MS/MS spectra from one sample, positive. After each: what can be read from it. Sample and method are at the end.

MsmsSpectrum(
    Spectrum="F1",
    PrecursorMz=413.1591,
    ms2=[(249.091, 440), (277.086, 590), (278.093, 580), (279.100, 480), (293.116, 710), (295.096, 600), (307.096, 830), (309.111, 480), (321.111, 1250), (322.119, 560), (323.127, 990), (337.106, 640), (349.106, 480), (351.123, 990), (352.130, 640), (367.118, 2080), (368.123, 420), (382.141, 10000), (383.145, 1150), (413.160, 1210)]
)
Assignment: Best ion formula, uncertain: C23H25O7+. Energy setting: 27.5.
Annotated peaks: 249.091 C17H13O2+ | 277.086 C18H13O3+ | 351.123 C21H19O5+ | 367.118 C21H19O6+ | 382.141 C22H22O6+• | 413.160 C23H25O7+ (precursor)

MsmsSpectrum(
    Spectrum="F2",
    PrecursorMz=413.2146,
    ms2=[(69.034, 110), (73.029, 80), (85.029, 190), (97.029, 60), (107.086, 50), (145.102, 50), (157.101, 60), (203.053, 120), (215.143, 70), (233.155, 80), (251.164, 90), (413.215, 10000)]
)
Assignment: Best ion formula, uncertain: C19H34NaO8+. Energy setting: 27.5.
Annotated peaks: 69.034 C4H5O+ | 73.029 C3H5O2+ | 85.029 C4H5O2+ | 97.029 C5H5O2+ | 107.086 C8H11+ | 145.102 C11H13+ | 157.101 C12H13+ | 203.053 C6H12NaO6+ | 215.143 C15H19O+ | 251.164 C15H23O3+ | 413.215 C19H34NaO8+ (precursor)

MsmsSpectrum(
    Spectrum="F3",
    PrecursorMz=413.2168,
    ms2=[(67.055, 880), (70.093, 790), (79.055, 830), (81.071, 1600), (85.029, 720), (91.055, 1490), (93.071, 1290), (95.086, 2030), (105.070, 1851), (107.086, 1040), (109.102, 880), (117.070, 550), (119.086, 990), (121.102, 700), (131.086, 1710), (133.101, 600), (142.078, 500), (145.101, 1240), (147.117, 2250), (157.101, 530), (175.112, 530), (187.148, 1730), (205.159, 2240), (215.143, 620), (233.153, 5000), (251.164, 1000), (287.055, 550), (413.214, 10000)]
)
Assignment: Tentative formulas, best first: C21H33O8+ (score 0.71, explains 75%). Top candidate: [M+H]+ of C21H32O8. Assuming C21H33O8+: assigned ions: 233.153 C15H21O2+, 215.143 C15H19O+, 205.159 C14H21O+, 187.148 C14H19+, 175.112 C12H15O+, 157.101 C12H13+, 147.117 C11H15+, 145.101 C11H13+, 133.101 C10H13+, 131.086 C10H11+, 121.102 C9H13+, 119.086 C9H11+, 117.070 C9H9+, 109.102 C8H13+, 107.086 C8H11+, 105.070 C8H9+, 95.086 C7H11+, 93.071 C7H9+, 91.055 C7H7+, 85.029 C4H5O2+, 81.071 C6H9+, 79.055 C6H7+, 67.055 C5H7+. Precursor loses C6H10O5 to 251.164, C6H12O6 to 233.153. Energy setting: 27.5.

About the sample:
Organism listed for the study: Schisandra chinensis
Mass spectrometer: Q Exactive
Study: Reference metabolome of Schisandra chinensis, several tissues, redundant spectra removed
